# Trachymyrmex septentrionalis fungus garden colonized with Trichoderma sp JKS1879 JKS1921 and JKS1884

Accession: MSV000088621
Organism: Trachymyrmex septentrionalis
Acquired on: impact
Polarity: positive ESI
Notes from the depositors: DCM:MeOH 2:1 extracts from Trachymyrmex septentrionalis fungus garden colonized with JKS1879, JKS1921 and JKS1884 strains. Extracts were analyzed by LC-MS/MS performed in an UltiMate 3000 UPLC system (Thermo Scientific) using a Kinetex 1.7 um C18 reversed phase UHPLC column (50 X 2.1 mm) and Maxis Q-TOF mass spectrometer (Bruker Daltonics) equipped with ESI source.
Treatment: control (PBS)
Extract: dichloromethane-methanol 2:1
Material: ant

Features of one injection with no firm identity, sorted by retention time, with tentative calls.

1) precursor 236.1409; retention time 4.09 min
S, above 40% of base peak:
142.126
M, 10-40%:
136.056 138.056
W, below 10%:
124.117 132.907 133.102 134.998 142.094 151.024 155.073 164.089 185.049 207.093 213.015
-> Small ions: 138.056 C7H8NO2+, 133.102 C10H13+. No formula scored well. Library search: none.

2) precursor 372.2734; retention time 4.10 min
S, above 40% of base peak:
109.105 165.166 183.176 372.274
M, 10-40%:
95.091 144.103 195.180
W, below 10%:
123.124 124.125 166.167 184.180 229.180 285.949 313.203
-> A weak lead: CAR 13:1;O, C20H37NO5, [M+H]+.
Peak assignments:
  372.274 = precursor
  313.203 = C17H29O5+ (C3H9N lost)
  229.180 = C13H25O3+
  183.176 = C12H23O+
  165.166 = C12H21+
  144.103 = C7H14NO2+

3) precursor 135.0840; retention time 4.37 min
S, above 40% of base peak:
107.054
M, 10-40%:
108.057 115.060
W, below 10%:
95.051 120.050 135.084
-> Likely formula C6H14OS ([M+H]+, ion C6H15OS+).
Peak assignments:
  135.084 = precursor
  107.054 = C4H11OS+ (C2H4 lost)

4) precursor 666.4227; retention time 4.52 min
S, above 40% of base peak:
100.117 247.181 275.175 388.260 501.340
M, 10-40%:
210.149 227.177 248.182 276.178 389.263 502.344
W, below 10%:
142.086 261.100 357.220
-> Likely formula C37H55N5O6 ([M+H]+, ion C37H56N5O6+).
Peak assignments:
  501.340 = C34H45O3+
  357.220 = C21H29N2O3+
  261.100 = C12H13N4O3+
  247.181 = C15H23N2O+
  227.177 = C12H23N2O2+

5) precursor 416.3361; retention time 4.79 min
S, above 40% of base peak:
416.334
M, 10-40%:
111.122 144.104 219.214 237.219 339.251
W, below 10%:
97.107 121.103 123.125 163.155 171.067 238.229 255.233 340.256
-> Small ions: 163.155 C6H19N4O+, 121.103 C9H13+. No formula scored well. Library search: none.

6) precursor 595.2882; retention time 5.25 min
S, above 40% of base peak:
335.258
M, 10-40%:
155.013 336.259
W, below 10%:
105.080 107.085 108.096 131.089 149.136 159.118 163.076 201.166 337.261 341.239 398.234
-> A weak lead: LPI 18:3, C27H47O12P, [M+H]+.
Peak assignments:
  335.258 = C21H35O3+
  201.166 = C15H21+
  159.118 = C12H15+
  107.085 = C8H11+

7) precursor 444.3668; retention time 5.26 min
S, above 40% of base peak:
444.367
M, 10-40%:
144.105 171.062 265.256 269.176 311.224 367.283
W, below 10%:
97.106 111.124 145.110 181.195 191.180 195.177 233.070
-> Ion formula probably C25H50NO5+. A better scan would help confirm this.

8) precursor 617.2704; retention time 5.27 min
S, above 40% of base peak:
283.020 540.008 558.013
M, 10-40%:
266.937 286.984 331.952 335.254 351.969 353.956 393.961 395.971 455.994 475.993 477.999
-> Composition C27H47NaO12P+; not identified further. A better scan would help confirm this. Much of the strong signal is not assigned to this ion.

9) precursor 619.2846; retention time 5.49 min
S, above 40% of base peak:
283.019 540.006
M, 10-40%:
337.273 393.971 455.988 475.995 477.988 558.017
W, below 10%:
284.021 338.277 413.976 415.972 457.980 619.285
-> Likely the lipid LPI 18:2 (C27H49O12P, [M+Na]+). Much of the strong signal is not assigned to this ion.

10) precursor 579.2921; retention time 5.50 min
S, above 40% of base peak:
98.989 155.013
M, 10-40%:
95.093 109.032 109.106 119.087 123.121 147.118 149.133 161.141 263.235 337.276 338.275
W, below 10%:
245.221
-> A weak lead: LPI 18:2, C27H49O12P, [M+H-H2O]+.
Peak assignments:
  337.276 = C21H37O3+
  149.133 = C11H17+
  147.118 = C11H15+
  119.087 = C9H11+

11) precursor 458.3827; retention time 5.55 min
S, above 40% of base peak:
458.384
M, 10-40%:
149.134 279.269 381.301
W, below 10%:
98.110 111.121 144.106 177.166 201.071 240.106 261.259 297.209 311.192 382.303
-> Small ions: 149.134 C11H17+. Tentative formulas, best first: C26H52NO5+ (score 0.31, explains 39%). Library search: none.

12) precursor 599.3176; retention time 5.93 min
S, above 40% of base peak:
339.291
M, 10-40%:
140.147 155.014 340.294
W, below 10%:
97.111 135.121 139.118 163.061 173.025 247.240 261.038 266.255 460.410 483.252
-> A weak lead: LPI 18:1, C27H51O12P, [M+H]+. A better scan would help confirm this.
Peak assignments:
  339.291 = C21H39O3+

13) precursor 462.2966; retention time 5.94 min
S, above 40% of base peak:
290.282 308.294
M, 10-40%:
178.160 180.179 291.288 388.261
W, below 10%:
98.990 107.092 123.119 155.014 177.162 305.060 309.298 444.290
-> Ion formula probably C23H45NO6P+. A better scan would help confirm this.

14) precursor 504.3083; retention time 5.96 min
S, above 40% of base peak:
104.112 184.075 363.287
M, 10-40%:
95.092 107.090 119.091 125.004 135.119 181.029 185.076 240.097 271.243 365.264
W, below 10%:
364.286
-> Ion formula probably C25H47NO7P+.

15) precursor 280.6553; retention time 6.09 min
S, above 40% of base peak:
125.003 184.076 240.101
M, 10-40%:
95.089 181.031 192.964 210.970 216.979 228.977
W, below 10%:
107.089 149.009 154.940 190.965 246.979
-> Reads as inorganic or metal-containing ion. A better scan would help confirm this.

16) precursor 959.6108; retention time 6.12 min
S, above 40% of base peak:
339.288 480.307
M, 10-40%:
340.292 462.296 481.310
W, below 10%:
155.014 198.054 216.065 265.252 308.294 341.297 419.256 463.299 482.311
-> Composition C46H93N2O14P2+; not identified further.

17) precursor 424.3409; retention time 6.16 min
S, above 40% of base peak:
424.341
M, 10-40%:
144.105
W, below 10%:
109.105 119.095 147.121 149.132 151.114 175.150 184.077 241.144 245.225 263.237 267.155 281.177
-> Ion formula probably C25H46NO4+.

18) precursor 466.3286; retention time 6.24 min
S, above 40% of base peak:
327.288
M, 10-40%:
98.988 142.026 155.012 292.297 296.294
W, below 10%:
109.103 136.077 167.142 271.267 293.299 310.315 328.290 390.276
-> Small ions: 136.077 C8H10NO+. No formula scored well. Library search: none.

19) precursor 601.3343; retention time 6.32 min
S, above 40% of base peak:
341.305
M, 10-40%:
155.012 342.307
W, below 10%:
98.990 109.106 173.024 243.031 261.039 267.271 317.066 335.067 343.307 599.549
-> Likely the lipid LPI 18:0 (C27H53O12P, [M+H]+).
Peak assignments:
  341.305 = C21H41O3+
  261.039 = C6H14O9P+

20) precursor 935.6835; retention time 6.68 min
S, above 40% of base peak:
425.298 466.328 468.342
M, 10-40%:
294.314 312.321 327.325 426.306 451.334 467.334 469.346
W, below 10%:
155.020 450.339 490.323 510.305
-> Likely the lipid LPE O-18:0 (C23H50NO6P, [2M+H]+). This ion alone may not settle the call.
Peak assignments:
  155.020 = C3H7O7+

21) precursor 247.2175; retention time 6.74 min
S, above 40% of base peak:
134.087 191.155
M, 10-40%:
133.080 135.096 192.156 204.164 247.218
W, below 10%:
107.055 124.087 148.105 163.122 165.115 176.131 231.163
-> Likely formula C16H26N2 ([M+H]+, ion C16H27N2+).

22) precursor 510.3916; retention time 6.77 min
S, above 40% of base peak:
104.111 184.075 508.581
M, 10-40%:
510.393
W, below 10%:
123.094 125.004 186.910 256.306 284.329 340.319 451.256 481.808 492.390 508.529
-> Likely formula C26H56NO6P ([M+H]+, ion C26H57NO6P+).

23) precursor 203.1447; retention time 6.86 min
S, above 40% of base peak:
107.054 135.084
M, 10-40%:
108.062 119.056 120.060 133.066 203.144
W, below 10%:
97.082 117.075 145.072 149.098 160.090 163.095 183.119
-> Likely formula C14H18O ([M+H]+, ion C14H19O+). Much of the strong signal is not assigned to this ion.

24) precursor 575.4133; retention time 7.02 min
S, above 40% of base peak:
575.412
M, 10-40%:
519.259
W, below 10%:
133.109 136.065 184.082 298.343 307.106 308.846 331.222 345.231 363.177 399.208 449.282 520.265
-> Ion formula probably C29H60NaO9+. This ion alone may not settle the call.

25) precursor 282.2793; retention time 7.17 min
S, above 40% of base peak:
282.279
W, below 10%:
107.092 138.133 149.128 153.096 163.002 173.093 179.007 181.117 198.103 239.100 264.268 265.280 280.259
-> Ion formula probably C18H36NO+.

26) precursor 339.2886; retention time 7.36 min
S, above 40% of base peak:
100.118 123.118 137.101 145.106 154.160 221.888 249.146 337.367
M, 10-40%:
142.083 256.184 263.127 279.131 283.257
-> Composition C21H39O3+; not identified further. A better scan would help confirm this.

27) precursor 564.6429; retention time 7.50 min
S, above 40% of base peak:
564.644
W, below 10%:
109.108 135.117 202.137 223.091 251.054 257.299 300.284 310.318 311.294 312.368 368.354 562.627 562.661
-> Ion formula probably C39H82N+.

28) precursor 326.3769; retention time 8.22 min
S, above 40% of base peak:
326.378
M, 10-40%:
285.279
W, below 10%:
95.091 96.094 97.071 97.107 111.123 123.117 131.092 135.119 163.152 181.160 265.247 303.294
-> Ion formula probably C22H48N+. A better scan would help confirm this.

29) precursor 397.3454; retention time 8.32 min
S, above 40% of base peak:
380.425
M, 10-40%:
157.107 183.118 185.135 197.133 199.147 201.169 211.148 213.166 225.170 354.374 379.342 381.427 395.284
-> Ion formula probably C28H45O+. Much of the strong signal is not assigned to this ion.
